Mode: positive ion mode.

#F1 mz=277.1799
strong (>30%): 99.044 [C5H7O2+] 107.086 [C8H11+] 109.065 [C7H9O+] 149.096 [C10H13O+] 157.050 159.117 [C12H15+] 161.096 [C11H13O+] 201.127 [C14H17O+] 259.169 [C17H23O2+] 277.178 [precursor]
medium (5-30%): 81.070 [C6H9+] 85.065 [C5H9O+] 93.070 [C7H9+] 95.049 [C6H7O+] 95.086 [C7H11+] 105.070 [C8H9+] 111.080 [C7H11O+] 119.086 [C9H11+] 121.065 [C8H9O+] 121.101 [C9H13+] 123.080 125.096 [C8H13O+] 131.086 [C10H11+] 133.050 133.101 [C10H13+] 135.080 [C9H11O+] 137.096 [C9H13O+] 143.086 [C11H11+] 157.101 [C12H13+] 177.127 [C12H17O+] 183.117 [C14H15+] 199.148 [C15H19+] 217.159 [C15H21O+] 219.138 [C14H19O2+] 241.159 [C17H21O+] 259.133
ID: Composition C17H25O3+; not identified further. Eluted at 426 s.

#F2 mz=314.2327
strong (>30%): 99.044 [C5H7O2+] 179.107 197.117 [C11H17O3+] 233.154 [C15H21O2+] 251.165 [C15H23O3+] 261.149 269.176 [C15H25O4+] 279.159
medium (5-30%): 93.070 [C7H9+] 95.086 [C7H11+] 101.060 [C5H9O2+] 107.086 [C8H11+] 109.065 [C7H9O+] 111.080 [C7H11O+] 112.076 [C6H10NO+] 123.117 [C9H15+] 125.060 [C7H9O2+] 125.096 [C8H13O+] 127.075 [C7H11O2+] 130.086 [C6H12NO2+] 133.101 [C10H13+] 137.096 [C9H13O+] 139.075 [C8H11O2+] 151.112 [C10H15O+] 153.091 [C9H13O2+] 159.117 [C12H15+] 161.096 [C11H13O+] 167.107 [C10H15O2+] 181.086 197.133 [C15H17+] 215.144 [C15H19O+] 219.138 [C14H19O2+] 221.117 239.128 279.195 [C17H27O3+] 297.170
ID: Tentative composition C17H32NO4+. A better scan would help confirm this. Eluted at 429 s.

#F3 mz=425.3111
strong (>30%): 117.091 [C6H13O2+] 175.133 [C9H19O3+]
medium (5-30%): 93.070 [C7H9+] 97.065 [C6H9O+] 99.044 [C5H7O2+] 99.081 [C6H11O+] 107.085 [C8H11+] 109.065 [C7H9O+] 111.081 [C7H11O+] 115.075 [C6H11O2+] 233.175 [C12H25O4+]
weak (<5%): 81.070 [C6H9+] 85.065 [C5H9O+] 95.049 [C6H7O+] 95.086 [C7H11+] 121.101 [C9H13+] 123.080 133.101 [C10H13+]
ID: [M+H]+ of C21H44O8; probably PPG (7), CC(O)COC(C)COC(C)COC(C)COC(C)COC(C)COC(C)CO or a near isomer. Eluted at 430 s.
Ranked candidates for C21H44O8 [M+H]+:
  33% PPG (7), CC(O)COC(C)COC(C)COC(C)COC(C)COC(C)COC(C)CO
  5% OCCCOCCCOCCCOCCCOCCCOCCCOCCCO
  4% CC(O)COCC(C)OCC(C)OCC(C)OCC(C)OCC(C)OCC(C)O
  58% something else

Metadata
Source given for the study: environmental samples
Mass spectrometer: Q Exactive
Study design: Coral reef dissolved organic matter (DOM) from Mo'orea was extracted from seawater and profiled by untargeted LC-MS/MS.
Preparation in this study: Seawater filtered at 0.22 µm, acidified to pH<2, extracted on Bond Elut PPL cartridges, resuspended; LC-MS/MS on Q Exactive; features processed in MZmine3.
Method: Q Exactive LC-MS/MS, PPL extract
Setting: coral reef, Mo'orea
Material: seawater DOM (PPL extract)
Title: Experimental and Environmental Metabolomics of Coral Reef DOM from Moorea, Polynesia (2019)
